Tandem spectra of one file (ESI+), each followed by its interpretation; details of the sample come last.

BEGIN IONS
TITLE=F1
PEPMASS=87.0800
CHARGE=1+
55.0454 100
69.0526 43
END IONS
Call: Ion formula probably C5H11O+. A better scan would help confirm this. Much of the strong signal is not assigned to this ion. RT = 835 s

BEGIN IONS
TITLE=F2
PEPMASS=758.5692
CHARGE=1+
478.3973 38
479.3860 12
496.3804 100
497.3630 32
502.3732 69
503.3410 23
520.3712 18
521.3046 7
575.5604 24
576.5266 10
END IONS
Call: Ion formula probably C42H81NO8P+. A better scan would help confirm this. RT = 831 s

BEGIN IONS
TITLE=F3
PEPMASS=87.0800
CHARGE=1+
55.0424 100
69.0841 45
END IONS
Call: Ion formula probably C5H11O+. A better scan would help confirm this. Much of the strong signal is not assigned to this ion. RT = 839 s

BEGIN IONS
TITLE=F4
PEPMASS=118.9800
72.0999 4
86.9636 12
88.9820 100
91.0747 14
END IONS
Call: Likely inorganic or metal-containing ion. A better scan would help confirm this. RT = 840 s

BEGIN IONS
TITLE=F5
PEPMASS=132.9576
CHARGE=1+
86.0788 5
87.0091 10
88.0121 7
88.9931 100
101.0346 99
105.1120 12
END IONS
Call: Likely inorganic or metal-containing ion. A better scan would help confirm this. RT = 832 s

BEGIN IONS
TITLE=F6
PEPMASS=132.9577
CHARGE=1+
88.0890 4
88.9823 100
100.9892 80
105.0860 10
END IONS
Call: Likely inorganic or metal-containing ion. A better scan would help confirm this. RT = 838 s

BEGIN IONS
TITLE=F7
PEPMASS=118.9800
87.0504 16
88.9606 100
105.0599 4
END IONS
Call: Likely inorganic or metal-containing ion. A better scan would help confirm this. RT = 837 s

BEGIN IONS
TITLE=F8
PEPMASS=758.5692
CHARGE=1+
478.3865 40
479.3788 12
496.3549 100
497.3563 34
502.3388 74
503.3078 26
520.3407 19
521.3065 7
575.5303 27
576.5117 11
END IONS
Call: Ion formula probably C42H81NO8P+. A better scan would help confirm this. RT = 832 s.
Peak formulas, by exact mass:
496.3549 C28H51NO4P+
520.3407 C26H51NO7P+

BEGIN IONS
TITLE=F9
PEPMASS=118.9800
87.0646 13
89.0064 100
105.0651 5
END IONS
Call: Likely inorganic or metal-containing ion. A better scan would help confirm this. RT = 833 s

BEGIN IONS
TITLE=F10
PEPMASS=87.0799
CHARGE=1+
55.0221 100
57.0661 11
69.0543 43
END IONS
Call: Ion formula probably C5H11O+. A better scan would help confirm this. Much of the strong signal is not assigned to this ion. RT = 837 s

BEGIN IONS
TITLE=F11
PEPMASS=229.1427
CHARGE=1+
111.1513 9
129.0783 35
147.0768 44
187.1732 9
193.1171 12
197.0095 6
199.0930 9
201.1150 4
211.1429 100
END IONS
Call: Ion formula probably C12H21O4+. A better scan would help confirm this. Much of the strong signal is not assigned to this ion. RT = 834 s

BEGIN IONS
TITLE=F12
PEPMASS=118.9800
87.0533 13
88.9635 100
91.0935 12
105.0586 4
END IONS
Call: Likely inorganic or metal-containing ion. A better scan would help confirm this. RT = 835 s

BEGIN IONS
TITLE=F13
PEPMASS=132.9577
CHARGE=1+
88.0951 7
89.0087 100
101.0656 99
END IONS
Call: Likely inorganic or metal-containing ion. A better scan would help confirm this. RT = 836 s

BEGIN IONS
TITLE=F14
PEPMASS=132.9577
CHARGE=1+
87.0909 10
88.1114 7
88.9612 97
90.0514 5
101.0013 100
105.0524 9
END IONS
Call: Likely inorganic or metal-containing ion. A better scan would help confirm this. RT = 828 s

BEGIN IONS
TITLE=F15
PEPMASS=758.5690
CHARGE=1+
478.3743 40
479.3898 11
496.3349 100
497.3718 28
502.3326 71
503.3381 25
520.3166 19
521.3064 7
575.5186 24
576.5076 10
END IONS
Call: Ion formula probably C42H81NO8P+. A better scan would help confirm this. RT = 828 s.
Peak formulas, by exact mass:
496.3349 C24H51NO7P+
576.5076 C33H71NO4P+

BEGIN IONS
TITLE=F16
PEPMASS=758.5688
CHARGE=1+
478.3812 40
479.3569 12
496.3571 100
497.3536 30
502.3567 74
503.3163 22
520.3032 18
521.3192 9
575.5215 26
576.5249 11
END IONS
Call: Ion formula probably C42H81NO8P+. A better scan would help confirm this. RT = 829 s.
Peak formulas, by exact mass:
496.3571 C28H51NO4P+
503.3163 C26H48O7P+
520.3032 C25H47NO8P+
521.3192 C26H50O8P+

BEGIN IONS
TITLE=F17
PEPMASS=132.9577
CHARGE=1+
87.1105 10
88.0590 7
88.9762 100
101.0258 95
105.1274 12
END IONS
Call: Likely inorganic or metal-containing ion. A better scan would help confirm this. RT = 830 s

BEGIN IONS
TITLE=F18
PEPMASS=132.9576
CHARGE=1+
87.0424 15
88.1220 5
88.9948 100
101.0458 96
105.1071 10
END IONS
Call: Likely inorganic or metal-containing ion. A better scan would help confirm this. RT = 834 s

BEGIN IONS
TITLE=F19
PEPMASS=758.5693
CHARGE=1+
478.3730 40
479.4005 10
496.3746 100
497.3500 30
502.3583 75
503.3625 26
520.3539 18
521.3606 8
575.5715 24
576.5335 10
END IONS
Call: Ion formula probably C42H81NO8P+. A better scan would help confirm this. RT = 830 s

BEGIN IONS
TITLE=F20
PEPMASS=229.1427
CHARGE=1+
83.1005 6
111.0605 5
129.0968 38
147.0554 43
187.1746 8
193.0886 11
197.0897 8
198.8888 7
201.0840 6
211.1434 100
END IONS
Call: Ion formula probably C12H21O4+. A better scan would help confirm this. Much of the strong signal is not assigned to this ion. RT = 835 s

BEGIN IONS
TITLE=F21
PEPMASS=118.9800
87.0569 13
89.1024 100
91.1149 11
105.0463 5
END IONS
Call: Likely inorganic or metal-containing ion. A better scan would help confirm this. RT = 831 s

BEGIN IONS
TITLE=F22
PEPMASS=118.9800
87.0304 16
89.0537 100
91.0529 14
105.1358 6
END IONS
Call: Likely inorganic or metal-containing ion. A better scan would help confirm this. RT = 830 s

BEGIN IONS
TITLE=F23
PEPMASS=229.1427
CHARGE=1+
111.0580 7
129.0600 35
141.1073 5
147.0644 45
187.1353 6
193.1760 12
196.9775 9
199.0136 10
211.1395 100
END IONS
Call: Ion formula probably C12H21O4+. A better scan would help confirm this. Much of the strong signal is not assigned to this ion. RT = 840 s

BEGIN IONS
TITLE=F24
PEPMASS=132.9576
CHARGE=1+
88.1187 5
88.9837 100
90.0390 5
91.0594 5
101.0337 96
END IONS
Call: Likely inorganic or metal-containing ion. A better scan would help confirm this. RT = 833 s

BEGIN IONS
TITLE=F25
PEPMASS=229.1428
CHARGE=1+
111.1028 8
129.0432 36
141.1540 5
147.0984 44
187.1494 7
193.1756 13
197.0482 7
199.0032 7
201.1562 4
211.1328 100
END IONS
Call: Ion C12H21O4+, likely [M+H]+ of C12H20O4; structure open. A better scan would help confirm this. RT = 838 s.
Peak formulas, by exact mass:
211.1328 C12H19O3+ loss of H2O

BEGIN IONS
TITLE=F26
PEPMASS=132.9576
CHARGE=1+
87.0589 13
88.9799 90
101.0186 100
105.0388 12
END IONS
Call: Likely inorganic or metal-containing ion. A better scan would help confirm this. RT = 835 s

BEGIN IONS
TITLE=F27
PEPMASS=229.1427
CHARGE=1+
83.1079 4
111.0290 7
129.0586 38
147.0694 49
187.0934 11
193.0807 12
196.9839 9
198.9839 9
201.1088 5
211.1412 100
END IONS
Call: Ion formula probably C12H21O4+. A better scan would help confirm this. Much of the strong signal is not assigned to this ion. RT = 833 s

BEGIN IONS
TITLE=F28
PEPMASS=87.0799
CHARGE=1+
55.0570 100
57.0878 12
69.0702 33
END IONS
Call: Composition C5H11O+; not identified further. A better scan would help confirm this. Much of the strong signal is not assigned to this ion. RT = 829 s

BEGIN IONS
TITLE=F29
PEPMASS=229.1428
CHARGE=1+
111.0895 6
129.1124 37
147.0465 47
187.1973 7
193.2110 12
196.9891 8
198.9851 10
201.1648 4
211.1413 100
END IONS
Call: Ion formula probably C12H21O4+. A better scan would help confirm this. Much of the strong signal is not assigned to this ion. RT = 839 s

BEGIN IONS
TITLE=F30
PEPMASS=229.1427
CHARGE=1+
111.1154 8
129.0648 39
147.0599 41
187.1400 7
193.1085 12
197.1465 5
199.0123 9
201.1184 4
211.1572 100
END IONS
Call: Composition C12H21O4+; not identified further. A better scan would help confirm this. Much of the strong signal is not assigned to this ion. RT = 836 s

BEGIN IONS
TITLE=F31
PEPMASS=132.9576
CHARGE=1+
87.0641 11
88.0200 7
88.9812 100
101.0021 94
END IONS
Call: Likely inorganic or metal-containing ion. A better scan would help confirm this. RT = 837 s

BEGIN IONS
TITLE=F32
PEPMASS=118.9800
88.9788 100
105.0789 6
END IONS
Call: Likely inorganic or metal-containing ion. A better scan would help confirm this. RT = 834 s

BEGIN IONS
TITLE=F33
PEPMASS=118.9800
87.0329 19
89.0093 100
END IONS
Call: Likely inorganic or metal-containing ion. A better scan would help confirm this. RT = 828 s

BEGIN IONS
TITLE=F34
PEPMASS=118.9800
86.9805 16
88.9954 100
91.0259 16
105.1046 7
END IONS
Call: Likely inorganic or metal-containing ion. A better scan would help confirm this. RT = 829 s

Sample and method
Acquired on: LTQ Orbitrap Velos (Thermo Scientific)
Study design: Untargeted metabolomics of maternal plasma to study metabolic changes across the three trimesters of pregnancy. Runs are individual plasma samples and pooled QC injections acquired in two batches in positive mode.
This injection: run type: pooled QC
Dataset: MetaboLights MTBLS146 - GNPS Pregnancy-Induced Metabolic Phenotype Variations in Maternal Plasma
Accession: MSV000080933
